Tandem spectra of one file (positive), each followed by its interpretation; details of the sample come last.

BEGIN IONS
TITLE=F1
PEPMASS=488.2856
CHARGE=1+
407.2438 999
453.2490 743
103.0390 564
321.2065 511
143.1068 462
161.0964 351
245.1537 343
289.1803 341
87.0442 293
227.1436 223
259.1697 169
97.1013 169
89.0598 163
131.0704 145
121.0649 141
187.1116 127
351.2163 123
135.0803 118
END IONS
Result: Ion C24H42NO9+, likely [M+NH4]+ of C24H38O9; structure open. (p = 0.84). Elutes at 8.4 min.
Peak formulas, by exact mass: 87.0442: C4H7O2+ | 89.0598: C4H9O2+ | 97.1013: C7H13+ | 103.0390: C4H7O3+ | 121.0649: C8H9O+ | 131.0704: C6H11O3+ | 135.0803: C9H11O+ | 143.1068: C8H15O2+ | 161.0964: C11H13O+ | 187.1116: C13H15O+ | 227.1436: C16H19O+ | 245.1537: C16H21O2+ | 259.1697: C17H23O2+ | 321.2065: C19H29O4+ | 351.2163: C20H31O5+ | 407.2438: C23H35O6+ loss of CH7NO3 | 453.2490: C24H37O8+ loss of H2O + NH3

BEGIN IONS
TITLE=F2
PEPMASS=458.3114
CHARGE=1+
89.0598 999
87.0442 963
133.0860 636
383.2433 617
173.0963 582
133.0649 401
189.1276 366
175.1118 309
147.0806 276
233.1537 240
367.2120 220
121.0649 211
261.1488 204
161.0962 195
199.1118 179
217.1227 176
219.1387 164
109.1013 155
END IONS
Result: Ion formula probably C24H44NO7+. This ion alone may not settle the call. (p = 0.85). Elutes at 8.6 min.
Peak formulas, by exact mass: 87.0442: C4H7O2+ | 109.1013: C8H13+ | 121.0649: C8H9O+ | 133.0649: C9H9O+ | 147.0806: C10H11O+ | 161.0962: C11H13O+ | 173.0963: C12H13O+ | 175.1118: C12H15O+ | 189.1276: C13H17O+ | 199.1118: C14H15O+ | 217.1227: C14H17O2+ | 219.1387: C14H19O2+ | 233.1537: C15H21O2+ | 383.2433: C21H35O6+ loss of C3H9NO

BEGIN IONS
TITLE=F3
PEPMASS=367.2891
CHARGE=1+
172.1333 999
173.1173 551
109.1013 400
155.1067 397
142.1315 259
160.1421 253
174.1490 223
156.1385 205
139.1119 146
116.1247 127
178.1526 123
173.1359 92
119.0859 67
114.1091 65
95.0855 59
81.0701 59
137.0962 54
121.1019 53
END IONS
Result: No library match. No confident formula. By mass alone: 156.1385 C9H18NO+, 155.1067 C9H15O2+, 139.1119 C9H15O+, 137.0962 C9H13O+, 121.1019 C9H13+, 119.0859 C9H11+, 109.1013 C8H13+, 95.0855 C7H11+, 81.0701 C6H9+. Elutes at 8.7 min.

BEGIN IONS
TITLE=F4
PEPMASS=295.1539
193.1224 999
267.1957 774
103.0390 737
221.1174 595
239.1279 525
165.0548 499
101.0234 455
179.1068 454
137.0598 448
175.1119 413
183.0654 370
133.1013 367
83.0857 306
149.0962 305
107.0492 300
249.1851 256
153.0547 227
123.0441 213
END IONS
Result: Ion formula probably C16H23O5+. (p = 0.84). Elutes at 9.0 min.
Peak formulas, by exact mass: 83.0857: C6H11+ | 101.0234: C4H5O3+ | 103.0390: C4H7O3+ | 107.0492: C7H7O+ | 123.0441: C7H7O2+ | 133.1013: C10H13+ | 137.0598: C8H9O2+ | 149.0962: C10H13O+ | 153.0547: C8H9O3+ | 165.0548: C9H9O3+ | 175.1119: C12H15O+ | 179.1068: C11H15O2+ | 183.0654: C9H11O4+ | 193.1224: C12H17O2+ | 221.1174: C13H17O3+ loss of C3H6O2 | 239.1279: C13H19O4+ loss of C3H4O

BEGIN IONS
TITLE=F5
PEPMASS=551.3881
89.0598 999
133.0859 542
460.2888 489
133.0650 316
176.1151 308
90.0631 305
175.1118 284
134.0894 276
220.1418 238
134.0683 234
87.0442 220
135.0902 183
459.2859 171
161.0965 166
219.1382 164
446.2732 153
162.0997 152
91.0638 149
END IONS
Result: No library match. No confident formula. By mass alone: 133.0859 C6H13O3+, 89.0598 C4H9O2+, 87.0442 C4H7O2+. Elutes at 9.0 min.

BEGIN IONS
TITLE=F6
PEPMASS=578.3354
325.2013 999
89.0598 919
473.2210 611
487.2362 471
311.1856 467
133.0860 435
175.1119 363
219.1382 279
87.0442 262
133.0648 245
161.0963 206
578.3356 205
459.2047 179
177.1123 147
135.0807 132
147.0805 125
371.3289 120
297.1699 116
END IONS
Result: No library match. No confident formula. By mass alone: 135.0807 C9H11O+, 133.0860 C6H13O3+, 89.0598 C4H9O2+, 87.0442 C4H7O2+. Elutes at 9.0 min.

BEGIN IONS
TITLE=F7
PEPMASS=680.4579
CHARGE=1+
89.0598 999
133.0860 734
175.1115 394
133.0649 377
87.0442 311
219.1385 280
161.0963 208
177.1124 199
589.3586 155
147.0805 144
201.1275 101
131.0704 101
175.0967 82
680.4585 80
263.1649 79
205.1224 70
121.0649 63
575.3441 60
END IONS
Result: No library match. Candidate ion formulas, none certain: C34H66NO12+ (score 0.64, explains 93%). Top candidate: [M+NH4]+ of C34H62O12. Assuming C34H66NO12+: main product ions: 263.1649 C16H23O3+, 219.1385 C14H19O2+, 205.1224 C13H17O2+, 201.1275 C14H17O+, 177.1124 C8H17O4+, 175.1115 C12H15O+, 175.0967 C8H15O4+, 161.0963 C11H13O+, 147.0805 C10H11O+, 133.0860 C6H13O3+, 133.0649 C9H9O+, 131.0704 C6H11O3+, 121.0649 C8H9O+, 89.0598 C4H9O2+, 87.0442 C4H7O2+. Elutes at 9.1 min.

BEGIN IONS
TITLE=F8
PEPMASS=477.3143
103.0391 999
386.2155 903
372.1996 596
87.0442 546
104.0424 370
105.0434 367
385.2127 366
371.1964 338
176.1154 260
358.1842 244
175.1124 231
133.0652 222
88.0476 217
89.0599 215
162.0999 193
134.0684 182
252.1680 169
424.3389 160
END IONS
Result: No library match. No confident formula. By mass alone: 103.0391 C4H7O3+, 89.0599 C4H9O2+, 87.0442 C4H7O2+. Elutes at 9.1 min.

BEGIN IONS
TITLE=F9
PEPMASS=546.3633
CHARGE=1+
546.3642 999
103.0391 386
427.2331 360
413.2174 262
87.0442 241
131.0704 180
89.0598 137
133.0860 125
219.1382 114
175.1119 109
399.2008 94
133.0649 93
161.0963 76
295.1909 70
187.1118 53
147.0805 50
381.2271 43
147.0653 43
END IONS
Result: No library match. No confident formula. By mass alone: 147.0653 C6H11O4+, 133.0860 C6H13O3+, 131.0704 C6H11O3+, 103.0391 C4H7O3+, 89.0598 C4H9O2+, 87.0442 C4H7O2+. Elutes at 9.1 min.

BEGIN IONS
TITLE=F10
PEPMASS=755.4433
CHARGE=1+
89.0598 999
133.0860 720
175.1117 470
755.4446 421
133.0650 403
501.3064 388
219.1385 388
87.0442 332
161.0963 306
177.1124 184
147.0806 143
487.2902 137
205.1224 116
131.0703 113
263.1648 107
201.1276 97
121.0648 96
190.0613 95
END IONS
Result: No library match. Candidate ion formulas, none certain: C36H67O16+ (score 0.76, explains 91%). Top candidate: [M+H]+ of C36H66O16. Assuming C36H67O16+: fragments: 501.3064 C26H45O9+, 487.2902 C25H43O9+, 263.1648 C16H23O3+, 219.1385 C14H19O2+, 205.1224 C13H17O2+, 201.1276 C14H17O+, 177.1124 C8H17O4+, 175.1117 C12H15O+, 161.0963 C11H13O+, 147.0806 C10H11O+, 133.0860 C6H13O3+, 133.0650 C9H9O+, 131.0703 C6H11O3+, 121.0648 C8H9O+, 89.0598 C4H9O2+, 87.0442 C4H7O2+. Elutes at 9.1 min.

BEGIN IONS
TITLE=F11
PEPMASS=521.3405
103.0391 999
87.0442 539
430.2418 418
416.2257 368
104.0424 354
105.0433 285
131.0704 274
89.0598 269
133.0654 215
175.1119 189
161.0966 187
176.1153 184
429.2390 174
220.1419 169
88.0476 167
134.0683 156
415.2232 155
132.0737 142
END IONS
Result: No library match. No confident formula. By mass alone: 131.0704 C6H11O3+, 103.0391 C4H7O3+, 89.0598 C4H9O2+, 87.0442 C4H7O2+. Elutes at 9.2 min.

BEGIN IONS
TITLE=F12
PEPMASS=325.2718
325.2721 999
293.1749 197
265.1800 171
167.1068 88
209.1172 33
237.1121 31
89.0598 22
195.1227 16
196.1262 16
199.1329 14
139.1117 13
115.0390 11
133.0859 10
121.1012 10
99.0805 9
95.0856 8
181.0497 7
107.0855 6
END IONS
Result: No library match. No confident formula. By mass alone: 139.1117 C9H15O+, 133.0859 C6H13O3+, 115.0390 C5H7O3+, 89.0598 C4H9O2+. Elutes at 9.6 min.

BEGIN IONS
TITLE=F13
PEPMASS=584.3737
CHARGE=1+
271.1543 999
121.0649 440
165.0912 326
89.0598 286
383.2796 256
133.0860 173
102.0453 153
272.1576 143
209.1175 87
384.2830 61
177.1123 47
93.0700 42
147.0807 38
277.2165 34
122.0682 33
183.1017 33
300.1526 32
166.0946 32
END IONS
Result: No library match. No confident formula. By mass alone: 133.0860 C6H13O3+, 121.0649 C8H9O+, 89.0598 C4H9O2+. Elutes at 9.7 min.

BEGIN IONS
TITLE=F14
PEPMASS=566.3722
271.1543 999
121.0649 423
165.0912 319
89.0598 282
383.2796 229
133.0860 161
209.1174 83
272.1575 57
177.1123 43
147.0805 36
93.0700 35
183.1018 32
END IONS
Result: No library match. No confident formula. By mass alone: 133.0860 C6H13O3+, 121.0649 C8H9O+, 89.0598 C4H9O2+. Elutes at 9.8 min.

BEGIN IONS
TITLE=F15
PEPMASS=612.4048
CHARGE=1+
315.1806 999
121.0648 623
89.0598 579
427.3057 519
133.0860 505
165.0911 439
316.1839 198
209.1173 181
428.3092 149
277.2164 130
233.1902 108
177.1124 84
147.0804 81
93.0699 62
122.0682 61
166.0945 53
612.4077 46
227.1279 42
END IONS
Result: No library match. Candidate ion formulas, none certain: C33H59NO7P+ (score 0.14, explains 92%). By mass alone: 133.0860 C6H13O3+, 121.0648 C8H9O+, 93.0699 C7H9+, 89.0598 C4H9O2+. Elutes at 9.8 min.

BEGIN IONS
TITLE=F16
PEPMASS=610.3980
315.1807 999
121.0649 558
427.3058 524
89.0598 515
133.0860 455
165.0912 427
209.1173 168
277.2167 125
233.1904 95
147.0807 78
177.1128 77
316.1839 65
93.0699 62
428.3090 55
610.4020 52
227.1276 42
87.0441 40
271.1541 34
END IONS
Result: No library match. No confident formula. By mass alone: 165.0912 C10H13O2+, 133.0860 C6H13O3+, 121.0649 C8H9O+, 93.0699 C7H9+, 89.0598 C4H9O2+. Elutes at 9.8 min.

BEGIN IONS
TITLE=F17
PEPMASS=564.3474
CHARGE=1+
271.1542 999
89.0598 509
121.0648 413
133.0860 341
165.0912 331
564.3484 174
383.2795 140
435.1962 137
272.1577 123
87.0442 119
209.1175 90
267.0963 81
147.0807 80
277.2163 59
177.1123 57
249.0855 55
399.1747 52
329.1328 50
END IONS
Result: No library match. No confident formula. By mass alone: 133.0860 C6H13O3+, 121.0648 C8H9O+, 89.0598 C4H9O2+, 87.0442 C4H7O2+. Elutes at 10.4 min.

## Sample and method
Source given for the study: environmental samples
Acquired on: Q Exactive
Study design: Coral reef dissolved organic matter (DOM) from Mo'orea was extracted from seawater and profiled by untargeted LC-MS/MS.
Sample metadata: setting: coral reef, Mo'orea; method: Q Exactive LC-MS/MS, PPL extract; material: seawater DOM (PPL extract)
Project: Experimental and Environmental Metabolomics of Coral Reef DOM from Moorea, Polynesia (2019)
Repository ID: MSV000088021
